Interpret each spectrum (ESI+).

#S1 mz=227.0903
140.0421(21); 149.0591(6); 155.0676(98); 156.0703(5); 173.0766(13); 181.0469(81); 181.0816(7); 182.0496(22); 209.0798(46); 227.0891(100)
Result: C11H15O5+; most likely C11H14O5 as [M+H]+. No structure assigned. Observed at 142 s.

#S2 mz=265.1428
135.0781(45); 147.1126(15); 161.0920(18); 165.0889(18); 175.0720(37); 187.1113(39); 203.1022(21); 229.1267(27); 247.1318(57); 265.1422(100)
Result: C15H21O4+; most likely C15H20O4 as [M+H]+. No structure assigned. Much of the strong signal is not assigned to this ion. Observed at 144 s.

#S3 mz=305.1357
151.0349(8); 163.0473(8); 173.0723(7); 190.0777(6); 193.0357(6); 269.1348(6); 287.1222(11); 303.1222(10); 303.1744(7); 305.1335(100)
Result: Best ion formula, uncertain: C15H22NaO5+. Observed at 145 s.

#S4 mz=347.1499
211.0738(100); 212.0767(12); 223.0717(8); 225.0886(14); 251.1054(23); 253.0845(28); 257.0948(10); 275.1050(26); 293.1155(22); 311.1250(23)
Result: Tentatively Oc1ccc2cc1-c1cc(ccc1O)CC(O)C(O)CC(O)C(O)C2 or a related isomer (C19H22O6, [M+H]+). Observed at 145 s.
Peak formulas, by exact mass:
211.0738 = C14H11O2+
225.0886 = C15H13O2+
251.1054 = C17H15O2+ loss of C2H8O4
253.0845 = C16H13O3+ loss of C3H10O3
257.0948 = C19H13O+ loss of H10O5
275.1050 = C19H15O2+ loss of H8O4
293.1155 = C19H17O3+ loss of 3 H2O
311.1250 = C19H19O4+ loss of 2 H2O
Candidates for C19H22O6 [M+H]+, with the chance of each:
35% Oc1ccc2cc1-c1cc(ccc1O)CC(O)C(O)CC(O)C(O)C2
11% Oc1ccc2cc1-c1cc(ccc1O)CC(O)C(O)C(O)CC(O)C2
54% something else

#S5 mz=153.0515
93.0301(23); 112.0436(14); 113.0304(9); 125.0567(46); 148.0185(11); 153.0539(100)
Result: Losses from the precursor: CO to 125.0567, C2H4O2 to 93.0301. No confident formula. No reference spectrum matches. Observed at 146 s.

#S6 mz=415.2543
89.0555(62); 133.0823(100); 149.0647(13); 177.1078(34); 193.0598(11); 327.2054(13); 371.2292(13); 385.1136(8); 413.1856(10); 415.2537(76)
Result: Ion formula C18H39O10+; adduct and structure open. Much of the strong signal is not assigned to this ion. Observed at 147 s.

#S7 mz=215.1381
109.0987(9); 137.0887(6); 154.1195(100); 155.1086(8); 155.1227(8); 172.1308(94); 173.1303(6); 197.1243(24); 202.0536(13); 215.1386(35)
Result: Ion formula C10H19N2O3+; adduct and structure open. A better scan would help confirm this. Observed at 149 s.

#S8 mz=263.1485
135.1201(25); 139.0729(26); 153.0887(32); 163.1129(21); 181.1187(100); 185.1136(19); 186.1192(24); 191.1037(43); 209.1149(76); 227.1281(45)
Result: Best ion formula, uncertain: C12H23O6+. Much of the strong signal is not assigned to this ion. Observed at 150 s.

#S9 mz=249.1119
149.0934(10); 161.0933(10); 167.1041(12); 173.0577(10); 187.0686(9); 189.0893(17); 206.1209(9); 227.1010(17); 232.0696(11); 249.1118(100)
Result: Best ion formula, uncertain: C14H17O4+. A better scan would help confirm this. Observed at 151 s.

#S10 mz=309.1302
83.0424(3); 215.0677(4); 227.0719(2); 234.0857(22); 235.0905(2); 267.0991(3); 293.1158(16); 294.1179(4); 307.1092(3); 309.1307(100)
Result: Ion formula C14H22NaO6+; adduct and structure open. A better scan would help confirm this. Observed at 151 s.

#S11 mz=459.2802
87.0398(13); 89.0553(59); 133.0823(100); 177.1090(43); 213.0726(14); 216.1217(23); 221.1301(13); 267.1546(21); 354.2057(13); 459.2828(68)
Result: Ion formula C20H43O11+; adduct and structure open. A better scan would help confirm this. Much of the strong signal is not assigned to this ion. Observed at 151 s.

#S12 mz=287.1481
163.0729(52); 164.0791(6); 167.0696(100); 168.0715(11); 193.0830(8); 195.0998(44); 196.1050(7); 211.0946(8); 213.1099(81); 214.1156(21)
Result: C14H23O6+; most likely C14H22O6 as [M+H]+. No structure assigned. Another ion of the same compound would help confirm this. Observed at 152 s.
Peak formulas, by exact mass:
167.0696 = C9H11O3+
193.0830 = C11H13O3+ loss of C3H10O3
195.0998 = C11H15O3+ loss of C3H8O3
211.0946 = C11H15O4+ loss of C3H8O2
213.1099 = C11H17O4+ loss of C3H6O2

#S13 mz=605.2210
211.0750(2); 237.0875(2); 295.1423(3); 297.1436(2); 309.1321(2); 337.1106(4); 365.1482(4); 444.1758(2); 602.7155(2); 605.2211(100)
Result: Best ion formula, uncertain: C28H38NaO13+. A better scan would help confirm this. Observed at 152 s.
Peak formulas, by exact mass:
211.0750 = C14H11O2+
297.1436 = C17H22NaO3+
605.2211 = C28H38NaO13+ (precursor)

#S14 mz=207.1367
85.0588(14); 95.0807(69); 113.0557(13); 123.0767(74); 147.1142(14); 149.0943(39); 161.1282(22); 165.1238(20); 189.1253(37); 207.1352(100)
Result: Ion formula C13H19O2+; adduct and structure open. A better scan would help confirm this. Much of the strong signal is not assigned to this ion. Observed at 153 s.

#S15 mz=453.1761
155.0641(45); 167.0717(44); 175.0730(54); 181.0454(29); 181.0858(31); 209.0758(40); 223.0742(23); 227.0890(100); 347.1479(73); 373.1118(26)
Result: Possibly a dimer of the ion at 227.0890. Formula candidates: C23H25N4O6+, score 0.55. If right, neutral C23H24N4O6, [M+H]+. Under C23H25N4O6+: main product ions: 373.1118 C17H17N4O6+, 223.0742 C15H11O2+, 209.0758 C6H13N2O6+, 181.0858 C10H13O3+, 181.0454 C4H9N2O6+, 155.0641 C3H11N2O5+. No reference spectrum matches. Observed at 156 s.

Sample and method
Source: Homo sapiens
Acquired on: maXis
Clinical group: healthy
Material: skin
Study: DrugMetabolism
